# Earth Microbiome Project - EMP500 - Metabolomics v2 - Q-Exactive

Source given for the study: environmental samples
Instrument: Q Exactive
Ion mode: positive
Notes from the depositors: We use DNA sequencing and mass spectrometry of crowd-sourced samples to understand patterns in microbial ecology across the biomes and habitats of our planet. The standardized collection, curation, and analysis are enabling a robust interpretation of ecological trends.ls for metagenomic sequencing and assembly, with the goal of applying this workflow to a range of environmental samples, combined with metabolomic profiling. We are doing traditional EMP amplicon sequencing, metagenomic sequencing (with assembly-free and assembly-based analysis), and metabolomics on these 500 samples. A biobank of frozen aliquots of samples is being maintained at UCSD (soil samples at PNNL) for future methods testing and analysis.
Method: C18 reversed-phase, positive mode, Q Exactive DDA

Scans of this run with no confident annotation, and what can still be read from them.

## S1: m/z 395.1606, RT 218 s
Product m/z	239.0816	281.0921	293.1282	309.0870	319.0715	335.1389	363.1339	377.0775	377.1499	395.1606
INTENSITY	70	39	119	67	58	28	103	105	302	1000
Likely formula C22H22N2O5 ([M+H]+, ion C22H23N2O5+).
Assigned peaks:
  239.0816 = C14H11N2O2+
  281.0921 = C16H13N2O3+
  293.1282 = C18H17N2O2+
  309.0870 = C17H13N2O4+ (C5H10O lost)
  335.1389 = C20H19N2O3+ (C2H4O2 lost)
  363.1339 = C21H19N2O4+ (CH4O lost)
  377.1499 = C22H21N2O4+ (H2O lost)
  395.1606 = C22H23N2O5+ precursor

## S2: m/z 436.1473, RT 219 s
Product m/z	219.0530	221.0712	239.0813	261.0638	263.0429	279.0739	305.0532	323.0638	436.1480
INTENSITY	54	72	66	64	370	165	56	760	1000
Likely formula C21H23N3O6 ([M+Na]+, ion C21H23N3NaO6+). This ion alone may not settle the call.
Assigned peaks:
  219.0530 = C12H8N2NaO+
  221.0712 = C14H9N2O+
  239.0813 = C14H11N2O2+
  261.0638 = C14H10N2NaO2+
  263.0429 = C13H8N2NaO3+
  279.0739 = C14H12N2NaO3+
  305.0532 = C15H10N2NaO4+
  323.0638 = C15H12N2NaO5+
  436.1480 = C21H23N3NaO6+ precursor

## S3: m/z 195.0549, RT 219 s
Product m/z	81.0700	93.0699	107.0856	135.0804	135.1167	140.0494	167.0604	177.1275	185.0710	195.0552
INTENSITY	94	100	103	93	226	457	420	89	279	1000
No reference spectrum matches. No confident formula. Losses from the precursor: CO to 167.0604.

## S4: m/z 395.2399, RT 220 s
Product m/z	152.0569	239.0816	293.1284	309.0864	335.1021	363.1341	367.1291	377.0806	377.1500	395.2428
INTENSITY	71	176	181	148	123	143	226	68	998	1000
Best ion formula, uncertain: C20H36NaO6+. A better scan would help confirm this.

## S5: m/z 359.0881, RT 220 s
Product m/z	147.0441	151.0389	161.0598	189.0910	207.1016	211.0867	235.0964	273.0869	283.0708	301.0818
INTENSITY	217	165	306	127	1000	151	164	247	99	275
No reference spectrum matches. Formula candidates: C17H15N2O7+, score 0.65. The first would be C17H14N2O7 as [M+H]+. If C17H15N2O7+: assigned ions: 301.0818 C15H13N2O5+, 283.0708 C15H11N2O4+, 273.0869 C14H13N2O4+, 211.0867 C13H11N2O+, 161.0598 C10H9O2+, 151.0389 C8H7O3+, 147.0441 C9H7O2+. Losses from the precursor: C3H2O3 to 273.0869.

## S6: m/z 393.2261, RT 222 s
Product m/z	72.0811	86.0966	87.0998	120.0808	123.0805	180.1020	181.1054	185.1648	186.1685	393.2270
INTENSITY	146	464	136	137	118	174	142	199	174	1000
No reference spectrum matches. No confident formula. Low-mass fragments fit 123.0805 C8H11O+, 120.0808 C8H10N+, 86.0966 C5H12N+, 72.0811 C4H10N+.

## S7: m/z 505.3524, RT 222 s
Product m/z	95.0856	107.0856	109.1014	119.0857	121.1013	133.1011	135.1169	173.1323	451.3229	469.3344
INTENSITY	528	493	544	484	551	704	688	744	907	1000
Composition C30H49O6+; not identified further.
Assigned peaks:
  95.0856 = C7H11+
  107.0856 = C8H11+
  109.1014 = C8H13+
  119.0857 = C9H11+
  173.1323 = C13H17+

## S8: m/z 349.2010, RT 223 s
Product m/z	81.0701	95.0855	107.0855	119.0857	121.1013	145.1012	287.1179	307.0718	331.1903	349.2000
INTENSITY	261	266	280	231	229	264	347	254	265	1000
Likely formula C20H28O5 ([M+H]+, ion C20H29O5+).
Assigned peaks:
  81.0701 = C6H9+
  95.0855 = C7H11+
  107.0855 = C8H11+
  119.0857 = C9H11+
  331.1903 = C20H27O4+ (H2O lost)
  349.2000 = C20H29O5+ precursor

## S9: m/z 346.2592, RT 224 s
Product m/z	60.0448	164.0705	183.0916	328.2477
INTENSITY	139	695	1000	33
Composition C18H36NO5+; not identified further. A better scan would help confirm this.

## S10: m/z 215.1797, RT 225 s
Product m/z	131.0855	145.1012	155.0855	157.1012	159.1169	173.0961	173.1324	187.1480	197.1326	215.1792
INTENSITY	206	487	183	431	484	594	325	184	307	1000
Best ion formula, uncertain: C16H23+.
Assigned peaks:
  131.0855 = C10H11+ (C6H12 lost)
  157.1012 = C12H13+ (C4H10 lost)
  159.1169 = C12H15+ (C4H8 lost)
  173.1324 = C13H17+ (C3H6 lost)
  187.1480 = C14H19+ (C2H4 lost)
  215.1792 = C16H23+ precursor

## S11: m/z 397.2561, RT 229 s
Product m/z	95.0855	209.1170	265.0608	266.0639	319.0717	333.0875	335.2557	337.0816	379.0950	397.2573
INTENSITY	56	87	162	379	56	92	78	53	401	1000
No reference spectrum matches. No confident formula. Low-mass fragments fit 95.0855 C7H11+.

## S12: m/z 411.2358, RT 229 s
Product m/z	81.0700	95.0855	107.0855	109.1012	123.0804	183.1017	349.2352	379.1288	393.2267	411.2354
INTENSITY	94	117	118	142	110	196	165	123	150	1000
Best ion formula, uncertain: C20H36NaO7+. This ion alone may not settle the call.
Assigned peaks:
  81.0700 = C6H9+
  95.0855 = C7H11+
  107.0855 = C8H11+
  109.1012 = C8H13+
  123.0804 = C8H11O+
  183.1017 = C10H15O3+
  349.2352 = C19H34NaO4+ (CH2O3 lost)
  411.2354 = C20H36NaO7+ precursor

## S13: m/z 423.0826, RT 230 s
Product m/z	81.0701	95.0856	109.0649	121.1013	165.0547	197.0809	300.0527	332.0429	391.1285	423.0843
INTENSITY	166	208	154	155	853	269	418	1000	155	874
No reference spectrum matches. Formula candidates: C21H15N2O8+, score 0.65. The first would be C21H14N2O8 as [M+H]+. Low-mass fragments fit 109.0649 C7H9O+, 95.0856 C7H11+, 81.0701 C6H9+.

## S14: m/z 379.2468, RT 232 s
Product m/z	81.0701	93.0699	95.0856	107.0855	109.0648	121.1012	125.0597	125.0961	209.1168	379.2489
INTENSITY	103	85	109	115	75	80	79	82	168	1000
Likely formula C22H34O5 ([M+H]+, ion C22H35O5+).
Assigned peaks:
  81.0701 = C6H9+
  93.0699 = C7H9+
  95.0856 = C7H11+
  107.0855 = C8H11+
  109.0648 = C7H9O+
  125.0597 = C7H9O2+
  125.0961 = C8H13O+
  209.1168 = C12H17O3+
  379.2489 = C22H35O5+ precursor

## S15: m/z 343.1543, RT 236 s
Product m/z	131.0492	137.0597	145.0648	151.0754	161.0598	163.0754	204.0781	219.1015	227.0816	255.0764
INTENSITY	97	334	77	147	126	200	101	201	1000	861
Best ion formula, uncertain: C20H23O5+. Much of the strong signal is not assigned to this ion.

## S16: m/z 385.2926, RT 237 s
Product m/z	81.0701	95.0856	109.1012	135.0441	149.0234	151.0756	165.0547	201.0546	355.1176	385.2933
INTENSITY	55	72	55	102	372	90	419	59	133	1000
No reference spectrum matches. No confident formula. Low-mass fragments fit 151.0756 C9H11O2+, 109.1012 C8H13+, 95.0856 C7H11+, 81.0701 C6H9+.

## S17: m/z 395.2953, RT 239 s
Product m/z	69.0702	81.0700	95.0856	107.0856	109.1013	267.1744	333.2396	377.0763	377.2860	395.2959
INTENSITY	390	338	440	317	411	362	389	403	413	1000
Composition C27H39O2+; not identified further. Likely class: Steroids and steroid derivatives. A better scan would help confirm this.
Assigned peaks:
  69.0702 = C5H9+
  81.0700 = C6H9+
  95.0856 = C7H11+
  107.0856 = C8H11+
  109.1013 = C8H13+
  267.1744 = C19H23O+
  395.2959 = C27H39O2+ precursor

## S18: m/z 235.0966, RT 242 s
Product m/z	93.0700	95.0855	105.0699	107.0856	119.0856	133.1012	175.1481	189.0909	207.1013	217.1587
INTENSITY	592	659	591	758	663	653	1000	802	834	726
Best ion formula, uncertain: C13H15O4+.
Assigned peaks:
  93.0700 = C7H9+
  95.0855 = C7H11+
  105.0699 = C8H9+
  107.0856 = C8H11+
  119.0856 = C9H11+
  189.0909 = C12H13O2+ (CH2O2 lost)
  207.1013 = C12H15O3+ (CO lost)

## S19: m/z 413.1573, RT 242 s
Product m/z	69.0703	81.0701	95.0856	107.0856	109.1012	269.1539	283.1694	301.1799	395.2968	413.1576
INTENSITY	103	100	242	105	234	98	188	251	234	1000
Best ion formula, uncertain: C21H26NaO7+.
Assigned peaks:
  69.0703 = C5H9+
  81.0701 = C6H9+
  95.0856 = C7H11+
  107.0856 = C8H11+
  109.1012 = C8H13+
  269.1539 = C18H21O2+
  283.1694 = C19H23O2+
  301.1799 = C19H25O3+
  413.1576 = C21H26NaO7+ precursor

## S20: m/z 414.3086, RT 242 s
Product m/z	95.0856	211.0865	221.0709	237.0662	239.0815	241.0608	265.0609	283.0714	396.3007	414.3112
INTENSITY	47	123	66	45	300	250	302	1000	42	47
Composition C27H41O3+; not identified further. What was isolated is the M+1 isotope of that ion.

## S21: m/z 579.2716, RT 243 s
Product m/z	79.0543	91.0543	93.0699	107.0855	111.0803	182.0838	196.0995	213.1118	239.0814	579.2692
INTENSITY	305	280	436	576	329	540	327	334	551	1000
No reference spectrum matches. No confident formula. Low-mass fragments fit 111.0803 C7H11O+, 107.0855 C8H11+, 93.0699 C7H9+, 91.0543 C7H7+, 79.0543 C6H7+.

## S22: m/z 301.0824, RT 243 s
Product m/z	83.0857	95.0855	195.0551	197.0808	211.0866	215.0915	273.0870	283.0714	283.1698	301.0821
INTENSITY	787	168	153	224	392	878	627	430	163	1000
Best ion formula, uncertain: C15H13N2O5+.

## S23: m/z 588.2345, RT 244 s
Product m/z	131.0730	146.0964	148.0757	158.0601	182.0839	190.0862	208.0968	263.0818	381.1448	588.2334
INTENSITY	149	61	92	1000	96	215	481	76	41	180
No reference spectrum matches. Formula candidates: C32H34N3O8+, score 0.27. Low-mass fragments fit 146.0964 C10H12N+.

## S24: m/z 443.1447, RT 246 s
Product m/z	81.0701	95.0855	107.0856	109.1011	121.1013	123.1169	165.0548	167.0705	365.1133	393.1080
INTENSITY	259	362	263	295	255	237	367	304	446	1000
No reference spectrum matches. Formula candidates: C22H23N2O8+, score 0.52. The first would be C22H22N2O8 as [M+H]+. If C22H23N2O8+: fragments: 393.1080 C21H17N2O6+, 365.1133 C20H17N2O5+, 167.0705 C9H11O3+, 165.0548 C9H9O3+, 123.1169 C9H15+, 109.1011 C8H13+, 107.0856 C8H11+, 95.0855 C7H11+, 81.0701 C6H9+.

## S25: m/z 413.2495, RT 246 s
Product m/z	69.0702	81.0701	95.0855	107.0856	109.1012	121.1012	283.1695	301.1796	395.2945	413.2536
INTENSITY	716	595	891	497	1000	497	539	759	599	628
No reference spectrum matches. No confident formula. Low-mass fragments fit 109.1012 C8H13+, 107.0856 C8H11+, 95.0855 C7H11+, 81.0701 C6H9+, 69.0702 C5H9+.

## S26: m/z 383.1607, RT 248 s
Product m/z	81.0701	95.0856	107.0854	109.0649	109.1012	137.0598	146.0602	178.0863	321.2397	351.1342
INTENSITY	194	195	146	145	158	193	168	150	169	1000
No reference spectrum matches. Formula candidates: C21H23N2O5+, score 0.54. The first would be C21H22N2O5 as [M+H]+. If C21H23N2O5+: fragments: 351.1342 C20H19N2O4+, 178.0863 C10H12NO2+, 146.0602 C9H8NO+, 137.0598 C8H9O2+, 109.1012 C8H13+, 109.0649 C7H9O+, 107.0854 C8H11+, 95.0856 C7H11+, 81.0701 C6H9+. Losses from the precursor: CH4O to 351.1342.

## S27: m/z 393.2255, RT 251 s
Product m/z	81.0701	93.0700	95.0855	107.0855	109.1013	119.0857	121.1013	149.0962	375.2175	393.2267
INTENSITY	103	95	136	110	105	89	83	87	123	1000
Best ion formula, uncertain: C22H33O6+.
Assigned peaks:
  81.0701 = C6H9+
  93.0700 = C7H9+
  95.0855 = C7H11+
  107.0855 = C8H11+
  109.1013 = C8H13+
  119.0857 = C9H11+
  149.0962 = C10H13O+
  375.2175 = C22H31O5+ (H2O lost)
  393.2267 = C22H33O6+ precursor

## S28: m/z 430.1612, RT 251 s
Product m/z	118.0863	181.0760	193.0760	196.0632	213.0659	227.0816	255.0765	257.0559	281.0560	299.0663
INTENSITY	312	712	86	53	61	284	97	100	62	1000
Best ion formula, uncertain: C21H24N3O7+. This ion alone may not settle the call.
Assigned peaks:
  118.0863 = C5H12NO2+
  181.0760 = C12H9N2+
  193.0760 = C13H9N2+
  213.0659 = C12H9N2O2+
  227.0816 = C13H11N2O2+
  255.0765 = C14H11N2O3+
  257.0559 = C13H9N2O4+
  281.0560 = C15H9N2O4+
  299.0663 = C15H11N2O5+

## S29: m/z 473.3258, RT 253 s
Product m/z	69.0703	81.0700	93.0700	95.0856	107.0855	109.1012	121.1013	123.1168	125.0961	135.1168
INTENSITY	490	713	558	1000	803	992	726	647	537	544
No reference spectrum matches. Formula candidates: C29H45O5+, score 0.69. If C29H45O5+: assigned ions: 125.0961 C8H13O+, 123.1168 C9H15+, 109.1012 C8H13+, 107.0855 C8H11+, 95.0856 C7H11+, 93.0700 C7H9+, 81.0700 C6H9+, 69.0703 C5H9+.

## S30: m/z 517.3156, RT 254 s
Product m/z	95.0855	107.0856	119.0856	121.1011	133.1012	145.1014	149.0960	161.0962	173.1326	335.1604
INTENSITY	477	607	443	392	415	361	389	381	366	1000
Likely formula C30H44O7 ([M+H]+, ion C30H45O7+).
Assigned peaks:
  95.0855 = C7H11+
  107.0856 = C8H11+
  119.0856 = C9H11+
  149.0960 = C10H13O+
  161.0962 = C11H13O+
  173.1326 = C13H17+
